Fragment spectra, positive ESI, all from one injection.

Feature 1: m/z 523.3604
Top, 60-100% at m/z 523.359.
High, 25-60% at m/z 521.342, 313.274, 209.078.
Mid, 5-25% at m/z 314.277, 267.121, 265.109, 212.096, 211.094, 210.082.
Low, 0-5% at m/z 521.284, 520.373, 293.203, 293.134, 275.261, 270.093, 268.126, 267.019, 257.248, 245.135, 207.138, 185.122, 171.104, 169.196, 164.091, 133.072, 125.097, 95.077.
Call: Composition C28H52NaO7+; not identified further. Likely class: Glycerolipids. Estimated probability 1.00. RT = 7.7 min.
Peaks: 125.097 C8H13O+ | 169.196 C12H25+ | 207.138 C13H19O2+ | 209.078 C9H14NaO4+ | 211.094 C9H16NaO4+ | 245.135 C10H22NaO5+ | 257.248 C16H33O2+ | 267.121 C12H20NaO5+ | 313.274 C19H37O3+ | 523.359 C28H52NaO7+ (precursor)

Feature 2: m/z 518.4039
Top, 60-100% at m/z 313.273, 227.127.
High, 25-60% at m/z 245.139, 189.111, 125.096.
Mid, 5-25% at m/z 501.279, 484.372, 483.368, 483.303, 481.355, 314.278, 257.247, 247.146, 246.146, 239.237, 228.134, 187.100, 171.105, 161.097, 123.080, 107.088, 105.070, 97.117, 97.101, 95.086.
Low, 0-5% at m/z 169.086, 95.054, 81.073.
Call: Ion formula probably C28H56NO7+. RT = 7.7 min.
Peaks: 95.086 C7H11+ | 97.101 C7H13+ | 105.070 C8H9+ | 123.080 C8H11O+ | 125.096 C8H13O+ | 161.097 C11H13O+ | 169.086 C9H13O3+ | 189.111 C9H17O4+ | 227.127 C12H19O4+ | 239.237 C16H31O+ | 245.139 C12H21O5+ | 257.247 C16H33O2+ | 313.273 C19H37O3+ | 483.368 C28H51O6+ (loss of H2O + NH3)

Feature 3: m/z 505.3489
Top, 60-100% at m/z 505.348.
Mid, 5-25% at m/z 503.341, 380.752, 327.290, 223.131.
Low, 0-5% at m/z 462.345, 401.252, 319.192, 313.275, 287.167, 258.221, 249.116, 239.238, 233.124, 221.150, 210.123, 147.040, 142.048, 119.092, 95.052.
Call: Ion formula probably C28H50NaO6+. This scan alone may not settle the call. RT = 8.0 min

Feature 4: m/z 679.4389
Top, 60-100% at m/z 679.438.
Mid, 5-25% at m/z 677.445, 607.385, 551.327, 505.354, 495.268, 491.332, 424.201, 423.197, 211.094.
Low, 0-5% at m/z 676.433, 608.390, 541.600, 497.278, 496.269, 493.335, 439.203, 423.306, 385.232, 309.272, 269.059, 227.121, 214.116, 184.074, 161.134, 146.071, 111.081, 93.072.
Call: Composition C36H64NaO10+; not identified further. Another ion of the same compound would help confirm this. RT = 8.0 min

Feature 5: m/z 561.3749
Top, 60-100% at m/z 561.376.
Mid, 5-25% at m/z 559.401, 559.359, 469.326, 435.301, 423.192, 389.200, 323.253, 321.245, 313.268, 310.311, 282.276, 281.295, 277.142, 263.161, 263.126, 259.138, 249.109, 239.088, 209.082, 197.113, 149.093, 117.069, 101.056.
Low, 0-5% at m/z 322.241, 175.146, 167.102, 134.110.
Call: Ion formula probably C31H54NaO7+. This scan alone may not settle the call. RT = 8.0 min

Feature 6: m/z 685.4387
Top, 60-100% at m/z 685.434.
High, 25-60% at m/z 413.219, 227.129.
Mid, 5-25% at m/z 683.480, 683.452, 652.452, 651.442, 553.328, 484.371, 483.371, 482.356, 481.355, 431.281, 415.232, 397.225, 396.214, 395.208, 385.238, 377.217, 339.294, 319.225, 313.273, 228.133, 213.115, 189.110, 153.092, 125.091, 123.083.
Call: Ion formula probably C42H63NaO4P+. Another ion of the same compound would help confirm this. RT = 8.1 min

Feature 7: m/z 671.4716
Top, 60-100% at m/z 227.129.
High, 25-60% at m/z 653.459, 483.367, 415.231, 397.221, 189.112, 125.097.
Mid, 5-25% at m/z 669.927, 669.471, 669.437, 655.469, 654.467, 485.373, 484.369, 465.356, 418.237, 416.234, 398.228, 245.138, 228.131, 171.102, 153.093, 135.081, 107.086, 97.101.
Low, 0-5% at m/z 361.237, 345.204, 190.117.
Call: Ion formula probably C37H67O10+. RT = 8.1 min.
Peaks: 97.101 C7H13+ | 107.086 C8H11+ | 125.097 C8H13O+ | 135.081 C9H11O+ | 171.102 C9H15O3+ | 189.112 C9H17O4+ | 227.129 C12H19O4+ | 245.138 C12H21O5+ | 345.204 C21H29O4+ | 361.237 C22H33O4+ | 397.221 C21H33O7+ | 398.228 C21H34O7+• | 415.231 C21H35O8+ | 465.356 C28H49O5+ | 483.367 C28H51O6+ (loss of C9H16O4) | 653.459 C37H65O9+ (loss of H2O)

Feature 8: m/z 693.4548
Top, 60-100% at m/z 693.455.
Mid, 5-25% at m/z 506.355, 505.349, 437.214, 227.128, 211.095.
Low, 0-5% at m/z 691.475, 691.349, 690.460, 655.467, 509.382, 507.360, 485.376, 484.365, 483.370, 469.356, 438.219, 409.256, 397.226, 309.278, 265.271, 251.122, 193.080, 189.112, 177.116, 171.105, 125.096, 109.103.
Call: Ion formula probably C37H66NaO10+. RT = 8.1 min.
Peaks: 125.096 C8H13O+ | 189.112 C9H17O4+ | 211.095 C9H16NaO4+ | 227.128 C12H19O4+ | 437.214 C21H34NaO8+ | 483.370 C28H51O6+ | 505.349 C28H50NaO6+ (loss of C9H16O4) | 693.455 C37H66NaO10+ (precursor)

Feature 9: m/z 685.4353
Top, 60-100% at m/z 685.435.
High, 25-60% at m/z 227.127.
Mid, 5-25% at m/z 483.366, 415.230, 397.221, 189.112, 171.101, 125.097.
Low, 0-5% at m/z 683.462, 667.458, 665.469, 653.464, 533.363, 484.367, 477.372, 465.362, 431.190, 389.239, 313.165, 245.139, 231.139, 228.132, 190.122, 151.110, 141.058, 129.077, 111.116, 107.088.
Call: Fragments with one fitting formula: 125.097 C8H13O+. RT = 8.2 min

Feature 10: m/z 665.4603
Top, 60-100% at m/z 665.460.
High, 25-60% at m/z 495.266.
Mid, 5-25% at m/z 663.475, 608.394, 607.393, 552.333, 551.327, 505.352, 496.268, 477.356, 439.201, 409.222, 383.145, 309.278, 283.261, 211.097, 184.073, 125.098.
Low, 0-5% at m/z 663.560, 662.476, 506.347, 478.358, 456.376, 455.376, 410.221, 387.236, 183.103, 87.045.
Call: Composition C36H66NaO9+; not identified further. This scan alone may not settle the call. RT = 8.2 min

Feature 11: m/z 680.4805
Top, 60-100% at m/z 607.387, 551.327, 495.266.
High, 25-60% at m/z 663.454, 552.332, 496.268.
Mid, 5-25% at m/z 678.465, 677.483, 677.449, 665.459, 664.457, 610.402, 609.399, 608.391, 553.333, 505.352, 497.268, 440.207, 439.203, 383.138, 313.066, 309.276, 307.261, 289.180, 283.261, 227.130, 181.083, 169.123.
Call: Likely Tris(2,4-di-tert-butylphenyl)phosphate, CC(C)(C)c1ccc(OP(=O)(Oc2ccc(C(C)(C)C)cc2C(C)(C)C)Oc2ccc(C(C)(C)C)cc2C(C)(C)C)c(C(C)(C)C)c1 (C42H63O4P, [M+NH4]+). Likely class: Organic phosphoric acids and derivatives. This scan alone may not settle the call. Estimated probability 0.75. RT = 8.2 min.
Peaks: 439.203 C26H32O4P+ | 495.266 C30H40O4P+ (loss of C12H27N) | 551.327 C34H48O4P+ (loss of C8H19N) | 610.402 C37H57NO4P+ (loss of C5H10) | 663.454 C42H64O4P+ (loss of NH3)
Possible structures for C42H63O4P [M+NH4]+ (probability): Tris(2,4-di-tert-butylphenyl)phosphate, CC(C)(C)c1ccc(OP(=O)(Oc2ccc(C(C)(C)C)cc2C(C)(C)C)Oc2ccc(C(C)(C)C)cc2C(C)(C)C)c(C(C)(C)C)c1, p=0.75 | not listed, p=0.25

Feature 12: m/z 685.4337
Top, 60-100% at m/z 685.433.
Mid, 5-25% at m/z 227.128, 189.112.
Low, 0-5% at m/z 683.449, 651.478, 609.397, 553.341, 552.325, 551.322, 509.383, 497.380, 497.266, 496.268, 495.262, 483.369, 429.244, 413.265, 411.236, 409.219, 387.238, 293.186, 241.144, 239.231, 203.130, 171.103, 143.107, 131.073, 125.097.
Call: Composition C42H63NaO4P+; not identified further. Another ion of the same compound would help confirm this. RT = 8.3 min

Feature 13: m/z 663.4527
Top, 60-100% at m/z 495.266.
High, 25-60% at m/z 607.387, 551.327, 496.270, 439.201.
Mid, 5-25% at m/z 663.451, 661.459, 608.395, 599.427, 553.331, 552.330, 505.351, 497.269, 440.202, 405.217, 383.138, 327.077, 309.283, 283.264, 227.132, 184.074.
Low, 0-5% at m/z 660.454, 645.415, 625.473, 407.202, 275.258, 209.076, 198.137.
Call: Likely Tris(2,4-di-tert-butylphenyl)phosphate, CC(C)(C)c1ccc(OP(=O)(Oc2ccc(C(C)(C)C)cc2C(C)(C)C)Oc2ccc(C(C)(C)C)cc2C(C)(C)C)c(C(C)(C)C)c1 (C42H63O4P, [M+H]+). Likely class: Organic phosphoric acids and derivatives. Estimated probability 0.81. RT = 8.3 min.
Peaks: 327.077 C18H16O4P+ | 405.217 C23H34O4P+ | 439.201 C26H32O4P+ | 495.266 C30H40O4P+ (loss of C12H24) | 551.327 C34H48O4P+ (loss of C8H16) | 663.451 C42H64O4P+ (precursor)
Possible structures for C42H63O4P [M+H]+ (probability): Tris(2,4-di-tert-butylphenyl)phosphate, CC(C)(C)c1ccc(OP(=O)(Oc2ccc(C(C)(C)C)cc2C(C)(C)C)Oc2ccc(C(C)(C)C)cc2C(C)(C)C)c(C(C)(C)C)c1, p=0.81 | not listed, p=0.19

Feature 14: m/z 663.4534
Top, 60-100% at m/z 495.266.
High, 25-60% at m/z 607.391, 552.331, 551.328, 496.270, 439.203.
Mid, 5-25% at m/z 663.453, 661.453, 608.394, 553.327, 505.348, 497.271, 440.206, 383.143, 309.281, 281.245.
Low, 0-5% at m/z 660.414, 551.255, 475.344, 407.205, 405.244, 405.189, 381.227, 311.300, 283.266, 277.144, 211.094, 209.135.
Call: Likely Tris(2,4-di-tert-butylphenyl)phosphate, CC(C)(C)c1ccc(OP(=O)(Oc2ccc(C(C)(C)C)cc2C(C)(C)C)Oc2ccc(C(C)(C)C)cc2C(C)(C)C)c(C(C)(C)C)c1 (C42H63O4P, [M+H]+). Likely class: Organic phosphoric acids and derivatives. Estimated probability 0.81. RT = 8.3 min.
Peaks: 383.143 C22H24O4P+ | 439.203 C26H32O4P+ | 495.266 C30H40O4P+ (loss of C12H24) | 551.328 C34H48O4P+ (loss of C8H16) | 607.391 C38H56O4P+ (loss of C4H8) | 663.453 C42H64O4P+ (precursor)
Possible structures for C42H63O4P [M+H]+ (probability): Tris(2,4-di-tert-butylphenyl)phosphate, CC(C)(C)c1ccc(OP(=O)(Oc2ccc(C(C)(C)C)cc2C(C)(C)C)Oc2ccc(C(C)(C)C)cc2C(C)(C)C)c(C(C)(C)C)c1, p=0.81 | not listed, p=0.19

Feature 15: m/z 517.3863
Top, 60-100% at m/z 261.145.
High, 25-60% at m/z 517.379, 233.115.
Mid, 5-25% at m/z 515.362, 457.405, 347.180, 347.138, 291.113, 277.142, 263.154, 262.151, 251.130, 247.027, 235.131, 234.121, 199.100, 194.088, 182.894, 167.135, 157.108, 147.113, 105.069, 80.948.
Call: Likely formula C30H54O5 ([M+Na]+, ion C30H54NaO5+). This scan alone may not settle the call. Estimated probability 0.92. RT = 8.4 min.
Peaks: 233.115 C12H18NaO3+ | 235.131 C12H20NaO3+ | 261.145 C14H22NaO3+

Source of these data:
Organism or sample type: Homo sapiens
Mass spectrometer: maXis
Sample: extract: methanol 100%; material: hand skin swab; method: reverse phase C18, ESI positive, maXis Impact HD; treatment: immunosuppressant therapy after organ transplant; time: lab visit; side: Left; clinical group: transplant recipients, chronic illness
Data set: ImmunosuppressantStudy Skin mzXML PUBLIC
